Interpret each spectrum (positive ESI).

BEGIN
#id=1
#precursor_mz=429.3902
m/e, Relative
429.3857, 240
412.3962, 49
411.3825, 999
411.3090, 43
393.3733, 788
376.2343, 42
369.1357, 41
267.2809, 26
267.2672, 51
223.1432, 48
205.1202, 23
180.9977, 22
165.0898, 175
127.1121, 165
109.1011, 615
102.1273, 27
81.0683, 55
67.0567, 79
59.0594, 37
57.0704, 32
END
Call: Low-mass fragments fit 127.1121 C8H15O+, 109.1011 C8H13+. tR 4.6 min.

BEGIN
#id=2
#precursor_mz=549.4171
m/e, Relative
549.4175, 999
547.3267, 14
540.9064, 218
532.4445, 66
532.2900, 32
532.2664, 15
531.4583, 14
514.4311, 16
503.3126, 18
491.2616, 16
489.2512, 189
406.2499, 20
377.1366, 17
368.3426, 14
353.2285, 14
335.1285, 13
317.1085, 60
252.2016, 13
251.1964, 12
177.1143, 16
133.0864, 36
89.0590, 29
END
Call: Low-mass fragments fit 133.0864 C6H13O3+, 89.0590 C4H9O2+. tR 3.7 min.

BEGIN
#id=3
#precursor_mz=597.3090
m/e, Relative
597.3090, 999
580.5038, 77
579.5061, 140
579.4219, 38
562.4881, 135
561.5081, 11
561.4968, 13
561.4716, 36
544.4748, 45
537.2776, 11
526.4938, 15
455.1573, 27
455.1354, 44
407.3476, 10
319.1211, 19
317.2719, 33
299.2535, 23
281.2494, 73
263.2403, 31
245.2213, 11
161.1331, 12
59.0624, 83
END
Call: Low-mass fragments fit 161.1331 C12H17+. tR 3.0 min.

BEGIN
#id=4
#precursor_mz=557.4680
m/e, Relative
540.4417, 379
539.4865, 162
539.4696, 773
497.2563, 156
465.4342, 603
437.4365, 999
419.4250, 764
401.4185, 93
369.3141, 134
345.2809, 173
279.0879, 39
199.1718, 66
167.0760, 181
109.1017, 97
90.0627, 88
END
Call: Neutral losses: NH3 to 540.4417. Low-mass fragments fit 109.1017 C8H13+. tR 4.0 min.

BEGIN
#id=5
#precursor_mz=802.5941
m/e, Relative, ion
784.5845, 999, C44H83NO8P+ (loss of H2O)
743.4448, 24, 
723.5525, 21, 
619.4672, 25, 
184.0732, 285, C5H15NO4P+
END
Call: C44H85NO9P+; most likely C44H84NO9P as [M+H]+. No structure assigned. tR 5.2 min.

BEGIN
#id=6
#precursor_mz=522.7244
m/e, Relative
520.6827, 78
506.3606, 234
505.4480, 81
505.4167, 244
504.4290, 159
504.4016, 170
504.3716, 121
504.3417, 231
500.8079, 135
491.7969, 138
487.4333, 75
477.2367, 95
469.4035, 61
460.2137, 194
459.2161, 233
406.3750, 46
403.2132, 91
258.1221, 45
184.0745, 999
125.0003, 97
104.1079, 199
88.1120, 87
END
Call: Low-mass fragments fit 104.1079 C5H14NO+, 88.1120 C5H14N+. tR 2.4 min.

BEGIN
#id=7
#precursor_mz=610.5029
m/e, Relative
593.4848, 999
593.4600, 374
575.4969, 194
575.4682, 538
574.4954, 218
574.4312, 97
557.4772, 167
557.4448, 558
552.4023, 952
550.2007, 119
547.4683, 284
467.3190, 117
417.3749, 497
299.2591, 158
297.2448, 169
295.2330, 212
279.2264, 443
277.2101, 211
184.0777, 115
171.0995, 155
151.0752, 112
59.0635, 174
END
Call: Ion formula probably C36H68NO6+. tR 3.3 min.

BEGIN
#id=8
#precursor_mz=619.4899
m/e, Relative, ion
619.4935, 999, precursor
617.5183, 9, 
339.2520, 101, 
337.2343, 6, C18H34NaO4+
END
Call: Ion formula probably C36H68NaO6+. tR 3.2 min.

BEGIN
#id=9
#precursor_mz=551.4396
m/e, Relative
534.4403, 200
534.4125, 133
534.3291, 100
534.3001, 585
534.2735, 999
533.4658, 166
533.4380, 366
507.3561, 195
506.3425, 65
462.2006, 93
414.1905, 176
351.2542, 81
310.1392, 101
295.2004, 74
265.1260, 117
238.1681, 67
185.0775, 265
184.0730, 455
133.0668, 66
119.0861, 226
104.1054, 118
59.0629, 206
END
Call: Neutral losses: NH3 to 534.4125. Low-mass fragments fit 119.0861 C9H11+. tR 2.4 min.

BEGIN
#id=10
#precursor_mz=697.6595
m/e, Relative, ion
697.6696, 126, 
638.4487, 155, 
637.4563, 28, 
514.4466, 89, 
513.4434, 28, 
360.3235, 999, C22H43NNaO+
184.0725, 23, 
END
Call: Ion formula probably C44H86N2NaO2+. tR 4.5 min.

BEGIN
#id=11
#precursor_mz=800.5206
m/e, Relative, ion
800.5312, 999, 
798.0176, 10, 
776.5394, 9, 
742.5337, 113, 
741.4490, 101, C41H67NaO8P+ (loss of C3H9N)
617.4546, 101, 
595.4615, 10, 
392.2955, 6, C27H38NO+
219.1730, 9, C13H24NaO+
185.0763, 5, 
184.0722, 41, C10H11NNaO+
END
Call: Ion formula probably C44H76NNaO8P+. tR 5.5 min.

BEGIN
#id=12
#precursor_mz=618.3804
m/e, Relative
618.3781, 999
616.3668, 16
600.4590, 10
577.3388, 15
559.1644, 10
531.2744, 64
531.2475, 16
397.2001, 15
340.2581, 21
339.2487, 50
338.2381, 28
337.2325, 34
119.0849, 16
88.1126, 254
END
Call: Low-mass fragments fit 119.0849 C9H11+, 88.1126 C5H14N+. tR 2.7 min.

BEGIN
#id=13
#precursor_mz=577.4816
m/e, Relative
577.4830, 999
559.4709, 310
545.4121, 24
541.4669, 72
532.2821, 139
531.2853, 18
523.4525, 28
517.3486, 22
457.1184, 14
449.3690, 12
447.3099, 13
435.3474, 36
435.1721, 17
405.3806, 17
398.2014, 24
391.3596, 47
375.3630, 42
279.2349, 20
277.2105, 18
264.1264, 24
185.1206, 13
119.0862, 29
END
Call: Neutral losses: H2O to 559.4709. Low-mass fragments fit 119.0862 C9H11+. tR 2.6 min.

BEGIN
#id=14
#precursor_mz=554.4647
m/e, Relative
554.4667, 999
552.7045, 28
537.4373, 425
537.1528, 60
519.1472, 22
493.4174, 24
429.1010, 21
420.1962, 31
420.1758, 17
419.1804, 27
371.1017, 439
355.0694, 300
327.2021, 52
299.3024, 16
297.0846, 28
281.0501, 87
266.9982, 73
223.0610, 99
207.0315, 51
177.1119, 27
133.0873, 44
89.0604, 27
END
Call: Neutral losses: NH3 to 537.4373. Low-mass fragments fit 89.0604 C4H9O2+. tR 2.9 min.

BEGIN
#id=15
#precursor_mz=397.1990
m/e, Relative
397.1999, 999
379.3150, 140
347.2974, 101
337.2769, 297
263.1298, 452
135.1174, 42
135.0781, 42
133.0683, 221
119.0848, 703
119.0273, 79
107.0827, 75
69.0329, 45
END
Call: Low-mass fragments fit 135.1174 C10H15+, 119.0848 C9H11+. tR 3.0 min.

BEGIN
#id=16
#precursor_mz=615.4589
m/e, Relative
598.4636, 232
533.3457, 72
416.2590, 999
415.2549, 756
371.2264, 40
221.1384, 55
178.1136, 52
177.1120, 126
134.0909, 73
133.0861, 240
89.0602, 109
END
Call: Composition C36H64NaO6+; not identified further. This ion alone may not settle the call. tR 1.9 min.

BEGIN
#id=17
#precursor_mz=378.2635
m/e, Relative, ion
378.2623, 999, precursor
369.2341, 100, 
361.3250, 197, 
343.1716, 144, 
268.9680, 85, 
256.9663, 166, 
237.0037, 40, 
168.1421, 67, 
100.1123, 931, C6H14N+
83.0854, 118, C6H11+
END
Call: C22H36NO4+; most likely C22H35NO4 as [M+H]+. No structure assigned. Likely class: Benzene and substituted derivatives. A better scan would help confirm this. tR 5.2 min.
Ranked candidates for C22H35NO4 [M+H]+: CCCCCCCCOC(=O)c1ccccc1C(=O)OCCN(CC)CC (14%); other (86%)

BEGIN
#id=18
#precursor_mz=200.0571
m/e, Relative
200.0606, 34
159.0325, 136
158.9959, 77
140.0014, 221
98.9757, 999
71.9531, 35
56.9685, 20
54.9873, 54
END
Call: Likely calcium adduct ion: CaC5H15NO3Na+. tR 2.8 min.

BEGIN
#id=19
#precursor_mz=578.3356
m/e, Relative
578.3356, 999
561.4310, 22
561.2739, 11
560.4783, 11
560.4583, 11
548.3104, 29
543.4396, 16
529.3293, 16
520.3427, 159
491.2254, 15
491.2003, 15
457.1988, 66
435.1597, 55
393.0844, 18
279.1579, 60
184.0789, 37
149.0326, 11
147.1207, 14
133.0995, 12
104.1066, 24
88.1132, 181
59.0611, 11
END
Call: Low-mass fragments fit 104.1066 C5H14NO+, 59.0611 C2H7N2+. tR 2.0 min.

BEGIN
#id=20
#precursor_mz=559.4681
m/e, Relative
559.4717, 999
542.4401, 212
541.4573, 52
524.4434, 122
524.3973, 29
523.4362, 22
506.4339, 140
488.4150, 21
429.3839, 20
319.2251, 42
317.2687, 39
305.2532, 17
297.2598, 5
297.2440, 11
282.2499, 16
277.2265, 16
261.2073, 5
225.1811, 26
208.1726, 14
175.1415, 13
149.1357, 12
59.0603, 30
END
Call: Neutral losses: NH3 to 542.4401, H2O to 541.4573. Low-mass fragments fit 59.0603 C2H7N2+. tR 2.4 min.

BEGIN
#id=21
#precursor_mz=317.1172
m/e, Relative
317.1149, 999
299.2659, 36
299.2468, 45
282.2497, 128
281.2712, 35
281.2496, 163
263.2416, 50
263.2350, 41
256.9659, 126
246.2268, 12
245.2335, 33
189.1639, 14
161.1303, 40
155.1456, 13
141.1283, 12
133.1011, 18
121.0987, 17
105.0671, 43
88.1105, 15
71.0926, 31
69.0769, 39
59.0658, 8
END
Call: Low-mass fragments fit 141.1283 C9H17O+, 133.1011 C10H13+. tR 2.8 min.

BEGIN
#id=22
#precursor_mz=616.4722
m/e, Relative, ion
616.4705, 999, precursor
614.2576, 7, 
599.7433, 7, 
581.4596, 11, 
575.3293, 10, 
557.3949, 288, C29H59NaO6P+ (loss of C3H9N)
557.1617, 167, 
517.4379, 7, 
498.1646, 16, 
498.1469, 20, 
104.1100, 6, 
END
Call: Likely the lipid LPC O-24:0 (C32H68NO6P, [M+Na]+). tR 5.6 min.

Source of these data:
Source: Homo sapiens
Study design: Plasma from bariatric weight loss clinic patients with different glycemic status (normoglycemic, pre-diabetic, diabetic) and with or without neuropathy was profiled by untargeted metabolomics. The design allows comparing glycemic groups and neuropathy status.
Run details: clinical group: diabetic; material: plasma; neuropathy: absent; method: reversed-phase LC-MS positive mode QTOF
Title: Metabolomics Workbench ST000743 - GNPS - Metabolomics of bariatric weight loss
